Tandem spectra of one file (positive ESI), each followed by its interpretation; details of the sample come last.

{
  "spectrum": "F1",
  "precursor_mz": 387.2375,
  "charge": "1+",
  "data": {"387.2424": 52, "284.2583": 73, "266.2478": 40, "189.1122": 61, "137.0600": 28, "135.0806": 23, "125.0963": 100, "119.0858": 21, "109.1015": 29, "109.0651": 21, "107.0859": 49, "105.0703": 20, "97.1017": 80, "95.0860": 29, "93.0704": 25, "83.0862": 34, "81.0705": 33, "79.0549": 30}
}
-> Low-mass fragments fit 119.0858 C9H11+, 109.1015 C8H13+, 109.0651 C7H9O+, 107.0859 C8H11+, 105.0703 C8H9+, 97.1017 C7H13+, 95.0860 C7H11+, 93.0704 C7H9+, 83.0862 C6H11+, 81.0705 C6H9+, 79.0549 C6H7+. Elutes at 3.9 min.

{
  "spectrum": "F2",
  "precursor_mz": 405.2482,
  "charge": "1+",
  "data": {"388.2428": 27, "387.2381": [82, "C20H35O7+"], "369.2266": [27, "C20H33O6+"], "245.1423": 44, "227.1273": [43, "C12H19O4+"], "217.1467": 32, "189.1121": [68, "C9H17O4+"], "171.1040": 17, "125.0962": 100, "109.1015": [20, "C8H13+"], "107.0859": [40, "C8H11+"], "97.1016": [61, "C7H13+"], "95.0860": [17, "C7H11+"], "95.0506": 18, "93.0704": [20, "C7H9+"], "83.0862": [22, "C6H11+"], "81.0705": [22, "C6H9+"], "79.0548": [20, "C6H7+"]}
}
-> Tentative composition C20H37O8+. Elutes at 3.9 min.

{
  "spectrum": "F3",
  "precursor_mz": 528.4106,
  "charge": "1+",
  "data": {"528.4135": [4, "C26H58NO9+ precursor"], "484.3567": 4, "483.3526": [10, "C24H51O9+"], "447.3465": 4, "291.2169": 6, "234.1777": 3, "233.1747": [21, "C12H25O4+"], "176.1362": 6, "175.1329": [53, "C9H19O3+"], "157.1223": 3, "143.1067": [4, "C8H15O2+"], "133.0861": 4, "118.0945": 6, "117.0913": [100, "C6H13O2+"], "115.0756": [13, "C6H11O2+"], "101.0965": [4, "C6H13O+"], "99.0809": [5, "C6H11O+"], "89.0602": [7, "C4H9O2+"]}
}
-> C26H58NO9+; most likely C26H54O9 as [M+NH4]+. No structure assigned. Likely class: Organooxygen compounds. Elutes at 3.9 min.
Possible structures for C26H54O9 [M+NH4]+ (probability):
- CCOCC(C)OCC(C)OCC(C)OCC(C)OCC(C)OCC(C)OCC(C)OCC(C)O, p=0.24
- CCOC(C)COC(C)COC(C)COC(C)COC(C)COC(C)COC(C)COC(C)CO, p=0.15
- not listed, p=0.61

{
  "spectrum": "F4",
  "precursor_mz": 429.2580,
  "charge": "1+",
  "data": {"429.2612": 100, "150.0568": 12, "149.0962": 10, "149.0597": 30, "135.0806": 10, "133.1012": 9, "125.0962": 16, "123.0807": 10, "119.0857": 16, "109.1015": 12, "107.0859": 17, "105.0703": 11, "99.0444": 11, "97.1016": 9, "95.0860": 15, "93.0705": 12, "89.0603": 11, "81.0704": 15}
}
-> Low-mass fragments fit 119.0857 C9H11+, 109.1015 C8H13+, 107.0859 C8H11+, 105.0703 C8H9+, 99.0444 C5H7O2+, 97.1016 C7H13+, 95.0860 C7H11+, 93.0705 C7H9+, 89.0603 C4H9O2+, 81.0704 C6H9+. Commonly read as 89.0603 (polyethylene glycol unit), though other structures fit. Elutes at 4.0 min.

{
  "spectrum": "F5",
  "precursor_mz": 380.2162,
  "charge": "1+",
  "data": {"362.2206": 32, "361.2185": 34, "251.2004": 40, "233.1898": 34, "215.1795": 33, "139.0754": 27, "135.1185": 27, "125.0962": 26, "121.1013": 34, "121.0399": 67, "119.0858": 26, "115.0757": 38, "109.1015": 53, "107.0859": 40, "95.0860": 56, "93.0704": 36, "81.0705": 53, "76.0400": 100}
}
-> Low-mass fragments fit 121.1013 C9H13+, 119.0858 C9H11+, 115.0757 C6H11O2+, 109.1015 C8H13+, 107.0859 C8H11+, 95.0860 C7H11+, 93.0704 C7H9+, 81.0705 C6H9+, 76.0400 C2H6NO2+. Elutes at 4.0 min.

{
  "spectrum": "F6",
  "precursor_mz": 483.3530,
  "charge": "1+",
  "data": {"447.3472": 2, "291.2161": 2, "251.1852": 1, "234.1783": 1, "233.1745": [8, "C12H25O4+"], "176.1362": 4, "175.1329": [34, "C9H19O3+"], "157.1223": 3, "118.0945": 7, "117.0913": [100, "C6H13O2+"], "116.0787": 1, "115.0757": [16, "C6H11O2+"], "101.0964": [5, "C6H13O+"], "99.0808": [7, "C6H11O+"], "97.0652": 3, "81.0705": 2}
}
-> [M+H]+ of C24H50O9; best candidate, uncertain: PPG (8), CC(O)COC(C)COC(C)COC(C)COC(C)COC(C)COC(C)COC(C)CO. Likely class: Organooxygen compounds. Elutes at 4.0 min.
Possible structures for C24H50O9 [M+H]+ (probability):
- PPG (8), CC(O)COC(C)COC(C)COC(C)COC(C)COC(C)COC(C)COC(C)CO, p=0.63
- CC(O)COC(C)COC(C)COC(C)COCC(C)OCC(C)OCC(C)OCC(C)O, p=0.06
- OCCCOCCCOCCCOCCCOCCCOCCCOCCCOCCCO, p=0.06
- not listed, p=0.25

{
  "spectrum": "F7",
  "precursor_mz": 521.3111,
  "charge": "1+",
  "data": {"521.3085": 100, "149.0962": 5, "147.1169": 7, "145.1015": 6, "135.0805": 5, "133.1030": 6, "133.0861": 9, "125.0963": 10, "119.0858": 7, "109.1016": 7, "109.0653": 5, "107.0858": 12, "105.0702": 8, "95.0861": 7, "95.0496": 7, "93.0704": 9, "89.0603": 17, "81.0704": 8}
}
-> Low-mass fragments fit 147.1169 C11H15+, 145.1015 C11H13+, 119.0858 C9H11+, 109.1016 C8H13+, 109.0653 C7H9O+, 107.0858 C8H11+, 105.0702 C8H9+, 95.0861 C7H11+, 95.0496 C6H7O+, 93.0704 C7H9+, 89.0603 C4H9O2+, 81.0704 C6H9+. Commonly read as 89.0603 (polyethylene glycol unit), though other structures fit. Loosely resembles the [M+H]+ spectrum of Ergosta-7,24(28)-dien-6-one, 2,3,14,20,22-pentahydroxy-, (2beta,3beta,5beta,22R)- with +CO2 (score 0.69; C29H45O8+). Elutes at 4.0 min.

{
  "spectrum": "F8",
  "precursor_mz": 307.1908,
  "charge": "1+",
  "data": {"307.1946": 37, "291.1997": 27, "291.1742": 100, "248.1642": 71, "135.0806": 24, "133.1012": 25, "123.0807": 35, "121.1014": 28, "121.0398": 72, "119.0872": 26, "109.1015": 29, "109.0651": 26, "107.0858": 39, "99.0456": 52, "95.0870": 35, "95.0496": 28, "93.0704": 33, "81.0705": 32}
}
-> Composition C18H27O4+; not identified further. This scan alone may not settle the call. Elutes at 4.0 min.

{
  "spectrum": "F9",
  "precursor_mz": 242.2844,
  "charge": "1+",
  "data": {"242.2840": [100, "C16H36N+ precursor"], "226.1802": 2, "187.2255": 1, "186.2216": [6, "C12H28N+"], "184.2059": [3, "C12H26N+"], "161.1345": 1, "159.0824": 1, "143.1623": 1, "142.1590": [10, "C9H20N+"], "133.1015": 1, "119.0872": 1, "107.0859": 1, "100.1124": [1, "C6H14N+"], "95.0860": 2, "95.0505": 1, "93.0713": 1, "91.0556": 1, "81.0705": 2}
}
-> [M]+ of C16H36N; best candidate, uncertain: Tetrabutylammonium, CCCC[N+](CCCC)(CCCC)CCCC. Likely class: Organonitrogen compounds. Elutes at 4.0 min.
Possible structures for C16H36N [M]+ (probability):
- Tetrabutylammonium, CCCC[N+](CCCC)(CCCC)CCCC, p=0.58
- tributyl(2-methylpropyl)azanium, CCCC[N+](CCCC)(CCCC)CC(C)C, p=0.05
- dibutyl-bis(2-methylpropyl)azanium, CCCC[N+](CCCC)(CC(C)C)CC(C)C, p=0.05
- not listed, p=0.32

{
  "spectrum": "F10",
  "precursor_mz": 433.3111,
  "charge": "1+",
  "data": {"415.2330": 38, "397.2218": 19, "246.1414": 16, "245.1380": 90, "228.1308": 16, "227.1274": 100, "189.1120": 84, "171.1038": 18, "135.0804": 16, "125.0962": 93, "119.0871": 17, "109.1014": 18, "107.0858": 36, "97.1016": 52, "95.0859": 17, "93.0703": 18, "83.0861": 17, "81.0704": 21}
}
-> Low-mass fragments fit 109.1014 C8H13+, 107.0858 C8H11+, 97.1016 C7H13+, 95.0859 C7H11+, 93.0703 C7H9+, 83.0861 C6H11+, 81.0704 C6H9+. Elutes at 4.0 min.

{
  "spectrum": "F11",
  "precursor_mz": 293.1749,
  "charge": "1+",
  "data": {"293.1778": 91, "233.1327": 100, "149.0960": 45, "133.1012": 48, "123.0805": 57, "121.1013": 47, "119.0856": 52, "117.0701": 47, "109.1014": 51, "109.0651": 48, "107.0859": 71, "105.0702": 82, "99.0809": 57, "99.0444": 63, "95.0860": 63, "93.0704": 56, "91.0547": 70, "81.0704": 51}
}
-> Low-mass fragments fit 121.1013 C9H13+, 119.0856 C9H11+, 117.0701 C9H9+, 109.1014 C8H13+, 109.0651 C7H9O+, 107.0859 C8H11+, 105.0702 C8H9+, 99.0809 C6H11O+, 99.0444 C5H7O2+, 95.0860 C7H11+, 93.0704 C7H9+, 91.0547 C7H7+, 81.0704 C6H9+. Commonly read as 91.0547 (benzyl or tropylium), though other structures fit. Elutes at 4.0 min.

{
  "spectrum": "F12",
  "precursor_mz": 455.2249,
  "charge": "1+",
  "data": {"455.2248": [100, "C21H36NaO9+ precursor"], "268.1233": 3, "267.1199": [17, "C12H20NaO5+"], "245.1378": [5, "C12H21O5+"], "212.0974": 2, "211.0940": [22, "C9H16NaO4+"], "189.1121": [5, "C9H17O4+"], "171.1013": [1, "C9H15O3+"], "135.0805": 1, "125.0962": 5, "119.0859": [1, "C9H11+"], "109.1015": [1, "C8H13+"], "107.0858": [2, "C8H11+"], "101.0601": [1, "C5H9O2+"], "97.1016": [3, "C7H13+"], "93.0703": [1, "C7H9+"], "83.0861": [1, "C6H11+"], "81.0705": [1, "C6H9+"]}
}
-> Tentative composition C21H36NaO9+. Elutes at 4.0 min.

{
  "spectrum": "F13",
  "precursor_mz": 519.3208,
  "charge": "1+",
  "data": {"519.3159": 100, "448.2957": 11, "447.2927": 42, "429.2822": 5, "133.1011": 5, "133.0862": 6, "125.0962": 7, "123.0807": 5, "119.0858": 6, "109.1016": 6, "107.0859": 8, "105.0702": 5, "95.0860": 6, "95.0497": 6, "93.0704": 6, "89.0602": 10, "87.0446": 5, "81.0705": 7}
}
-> Low-mass fragments fit 119.0858 C9H11+, 109.1016 C8H13+, 107.0859 C8H11+, 105.0702 C8H9+, 95.0860 C7H11+, 95.0497 C6H7O+, 93.0704 C7H9+, 89.0602 C4H9O2+, 87.0446 C4H7O2+, 81.0705 C6H9+. Commonly read as 89.0602 (polyethylene glycol unit), though other structures fit. Elutes at 4.0 min.

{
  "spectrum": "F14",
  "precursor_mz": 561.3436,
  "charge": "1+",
  "data": {"561.3420": [100, "C32H49O8+ precursor"], "529.3120": 10, "445.2557": 19, "429.2629": [9, "C26H37O5+"], "361.1978": 12, "345.2047": 11, "135.0805": 10, "133.0861": 22, "125.0962": 18, "115.0756": [15, "C6H11O2+"], "109.0652": [10, "C7H9O+"], "107.0858": [14, "C8H11+"], "99.0444": [10, "C5H7O2+"], "95.0859": [10, "C7H11+"], "95.0496": [9, "C6H7O+"], "89.0602": 41, "87.0446": [15, "C4H7O2+"], "81.0706": [10, "C6H9+"]}
}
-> Tentative composition C32H49O8+. This ion alone may not settle the call. Elutes at 4.0 min.

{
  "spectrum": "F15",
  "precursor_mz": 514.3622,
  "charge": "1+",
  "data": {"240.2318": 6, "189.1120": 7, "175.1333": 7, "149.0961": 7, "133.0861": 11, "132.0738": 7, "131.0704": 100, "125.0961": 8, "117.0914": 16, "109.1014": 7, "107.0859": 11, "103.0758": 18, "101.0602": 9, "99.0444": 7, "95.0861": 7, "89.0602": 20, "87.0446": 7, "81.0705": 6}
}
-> Low-mass fragments fit 131.0704 C6H11O3+, 117.0914 C6H13O2+, 109.1014 C8H13+, 107.0859 C8H11+, 103.0758 C5H11O2+, 101.0602 C5H9O2+, 99.0444 C5H7O2+, 95.0861 C7H11+, 89.0602 C4H9O2+, 87.0446 C4H7O2+, 81.0705 C6H9+. Commonly read as 89.0602 (polyethylene glycol unit), though other structures fit. Elutes at 4.0 min.

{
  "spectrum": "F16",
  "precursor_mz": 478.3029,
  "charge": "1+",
  "data": {"149.0963": [65, "C10H13O+"], "135.0805": 53, "133.1030": 54, "133.0860": 66, "125.0963": 88, "123.0807": 47, "121.1014": [47, "C9H13+"], "119.0858": [50, "C9H11+"], "109.0651": [58, "C7H9O+"], "107.0859": [81, "C8H11+"], "105.0703": [50, "C8H9+"], "99.0445": [64, "C5H7O2+"], "95.0860": [71, "C7H11+"], "95.0496": [60, "C6H7O+"], "93.0704": [69, "C7H9+"], "89.0602": [100, "C4H9O2+"], "83.0498": [64, "C5H7O+"], "81.0706": [61, "C6H9+"]}
}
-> Tentative composition C23H44NO9+. Elutes at 4.0 min.

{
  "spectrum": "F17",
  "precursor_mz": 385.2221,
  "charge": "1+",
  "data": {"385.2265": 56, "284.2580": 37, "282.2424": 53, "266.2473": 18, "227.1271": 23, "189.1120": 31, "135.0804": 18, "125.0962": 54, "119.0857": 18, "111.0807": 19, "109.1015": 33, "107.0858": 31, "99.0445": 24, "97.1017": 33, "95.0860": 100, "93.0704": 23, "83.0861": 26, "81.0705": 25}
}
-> Low-mass fragments fit 119.0857 C9H11+, 111.0807 C7H11O+, 109.1015 C8H13+, 107.0858 C8H11+, 99.0445 C5H7O2+, 97.1017 C7H13+, 95.0860 C7H11+, 93.0704 C7H9+, 83.0861 C6H11+, 81.0705 C6H9+. Elutes at 4.1 min.

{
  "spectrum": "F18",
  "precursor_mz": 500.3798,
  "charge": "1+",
  "data": {"483.3550": [6, "C24H51O9+"], "447.3462": 4, "291.2161": 5, "234.1783": 4, "233.1746": [19, "C12H25O4+"], "176.1363": 6, "175.1329": [47, "C9H19O3+"], "133.0862": 3, "118.0946": 7, "117.0913": [100, "C6H13O2+"], "115.0756": [19, "C6H11O2+"], "107.0860": 4, "101.0965": [5, "C6H13O+"], "99.0809": [6, "C6H11O+"], "99.0446": 3, "97.0652": 4, "89.0602": [4, "C4H9O2+ from *COC(C)CO"], "81.0705": 3}
}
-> [M+NH4]+ of C24H50O9, probably PPG (8), CC(O)COC(C)COC(C)COC(C)COC(C)COC(C)COC(C)COC(C)CO. Likely class: Organooxygen compounds. Elutes at 4.1 min.
Possible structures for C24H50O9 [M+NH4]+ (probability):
- PPG (8), CC(O)COC(C)COC(C)COC(C)COC(C)COC(C)COC(C)COC(C)CO, p=0.74
- OCCCOCCCOCCCOCCCOCCCOCCCOCCCOCCCO, p=0.05
- CC(O)COC(C)COC(C)COC(C)COCC(C)OCC(C)OCC(C)OCC(C)O, p=0.04
- not listed, p=0.17

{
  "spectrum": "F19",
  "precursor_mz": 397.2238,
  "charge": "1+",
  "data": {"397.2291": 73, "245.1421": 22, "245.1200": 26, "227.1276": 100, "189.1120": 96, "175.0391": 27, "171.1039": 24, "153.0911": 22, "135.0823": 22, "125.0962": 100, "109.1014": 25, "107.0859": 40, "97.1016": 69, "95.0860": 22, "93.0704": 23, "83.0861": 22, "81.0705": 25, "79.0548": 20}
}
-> Low-mass fragments fit 109.1014 C8H13+, 107.0859 C8H11+, 97.1016 C7H13+, 95.0860 C7H11+, 93.0704 C7H9+, 83.0861 C6H11+, 81.0705 C6H9+, 79.0548 C6H7+. Formula candidates: C22H29N4O3+ 0.38. Elutes at 4.1 min.

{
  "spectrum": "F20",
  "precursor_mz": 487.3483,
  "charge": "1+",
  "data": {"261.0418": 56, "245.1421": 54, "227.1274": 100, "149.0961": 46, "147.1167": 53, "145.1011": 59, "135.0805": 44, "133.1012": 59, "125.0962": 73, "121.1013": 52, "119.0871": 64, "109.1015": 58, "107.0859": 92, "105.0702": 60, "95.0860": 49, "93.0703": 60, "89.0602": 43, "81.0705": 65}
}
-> Low-mass fragments fit 147.1167 C11H15+, 145.1011 C11H13+, 121.1013 C9H13+, 109.1015 C8H13+, 107.0859 C8H11+, 105.0702 C8H9+, 95.0860 C7H11+, 93.0703 C7H9+, 89.0602 C4H9O2+, 81.0705 C6H9+. Commonly read as 89.0602 (polyethylene glycol unit), though other structures fit. Formula candidates: C24H47N4O6+ 0.18. Elutes at 4.1 min.

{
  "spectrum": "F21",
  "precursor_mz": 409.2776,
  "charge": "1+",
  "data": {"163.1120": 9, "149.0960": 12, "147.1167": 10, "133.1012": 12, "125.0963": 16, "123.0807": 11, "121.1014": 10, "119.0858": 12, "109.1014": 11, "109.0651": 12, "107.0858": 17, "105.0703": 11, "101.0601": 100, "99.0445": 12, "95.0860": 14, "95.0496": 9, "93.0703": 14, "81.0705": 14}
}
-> Low-mass fragments fit 163.1120 C11H15O+, 147.1167 C11H15+, 121.1014 C9H13+, 119.0858 C9H11+, 109.1014 C8H13+, 109.0651 C7H9O+, 107.0858 C8H11+, 105.0703 C8H9+, 101.0601 C5H9O2+, 99.0445 C5H7O2+, 95.0860 C7H11+, 95.0496 C6H7O+, 93.0703 C7H9+, 81.0705 C6H9+. Formula candidates: C20H41O8+ 0.37. Elutes at 4.1 min.

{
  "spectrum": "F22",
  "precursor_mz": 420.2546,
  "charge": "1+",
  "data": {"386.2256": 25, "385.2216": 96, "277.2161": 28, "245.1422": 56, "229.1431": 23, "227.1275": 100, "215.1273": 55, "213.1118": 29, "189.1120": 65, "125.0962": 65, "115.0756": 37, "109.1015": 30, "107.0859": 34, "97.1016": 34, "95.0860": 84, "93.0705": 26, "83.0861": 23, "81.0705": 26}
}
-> Low-mass fragments fit 115.0756 C6H11O2+, 109.1015 C8H13+, 107.0859 C8H11+, 97.1016 C7H13+, 95.0860 C7H11+, 93.0705 C7H9+, 83.0861 C6H11+, 81.0705 C6H9+. Elutes at 4.1 min.

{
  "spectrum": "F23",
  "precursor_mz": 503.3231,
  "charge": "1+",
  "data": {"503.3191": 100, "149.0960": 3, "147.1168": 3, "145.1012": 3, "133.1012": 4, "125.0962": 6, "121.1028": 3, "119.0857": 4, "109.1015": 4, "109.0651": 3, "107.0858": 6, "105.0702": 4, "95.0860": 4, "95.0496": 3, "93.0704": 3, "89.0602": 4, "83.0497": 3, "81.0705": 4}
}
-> Low-mass fragments fit 147.1168 C11H15+, 145.1012 C11H13+, 119.0857 C9H11+, 109.1015 C8H13+, 109.0651 C7H9O+, 107.0858 C8H11+, 105.0702 C8H9+, 95.0860 C7H11+, 95.0496 C6H7O+, 93.0704 C7H9+, 89.0602 C4H9O2+, 83.0497 C5H7O+, 81.0705 C6H9+. Commonly read as 89.0602 (polyethylene glycol unit), though other structures fit. Formula candidates: C26H47O9+ 0.28. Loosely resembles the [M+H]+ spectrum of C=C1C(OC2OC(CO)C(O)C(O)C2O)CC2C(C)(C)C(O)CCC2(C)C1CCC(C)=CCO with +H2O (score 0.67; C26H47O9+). Elutes at 4.1 min.

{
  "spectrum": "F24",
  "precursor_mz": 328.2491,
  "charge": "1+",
  "data": {"293.2101": 76, "271.2266": [61, "C16H31O3+"], "147.1168": [47, "C11H15+"], "135.1170": [45, "C10H15+"], "133.1014": 52, "125.0962": 44, "121.1013": [58, "C9H13+"], "119.0858": [45, "C9H11+"], "109.1014": [89, "C8H13+"], "107.0858": [64, "C8H11+"], "105.0703": [45, "C8H9+"], "97.1016": [49, "C7H13+"], "95.0860": [99, "C7H11+"], "95.0496": [58, "C6H7O+"], "93.0703": [73, "C7H9+"], "83.0861": [54, "C6H11+"], "81.0705": [99, "C6H9+"], "76.0400": [100, "C2H6NO2+"]}
}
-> C18H34NO4+; most likely C18H33NO4 as [M+H]+. No structure assigned. Likely class: Carboxylic acids and derivatives. Elutes at 4.1 min.

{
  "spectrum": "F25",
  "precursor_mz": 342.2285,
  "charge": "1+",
  "data": {"268.1960": 31, "267.1950": [22, "C16H27O3+"], "249.1848": [54, "C16H25O2+"], "228.1230": [30, "C11H18NO4+"], "200.1282": [27, "C10H18NO3+"], "193.1587": [30, "C13H21O+"], "189.1121": [100, "C9H17O4+"], "182.1176": [40, "C10H16NO2+"], "175.1481": [29, "C13H19+"], "125.0962": 60, "123.0807": 31, "109.1015": [28, "C8H13+"], "107.0859": [31, "C8H11+"], "97.1016": [41, "C7H13+"], "95.0860": [69, "C7H11+"], "93.0704": [28, "C7H9+"], "81.0705": [24, "C6H9+"], "76.0400": [41, "C2H6NO2+"]}
}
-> A weak lead: FA 16:2;O2 amide of glycine, C18H31NO5, [M+H]+. Elutes at 4.1 min.

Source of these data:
Listed for the study as a whole: Homo sapiens, environmental samples
MS platform: Orbitrap (Q-Exactive)
Study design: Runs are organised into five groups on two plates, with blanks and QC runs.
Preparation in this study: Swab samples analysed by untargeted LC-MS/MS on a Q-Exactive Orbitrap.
This injection: material: swab
Repository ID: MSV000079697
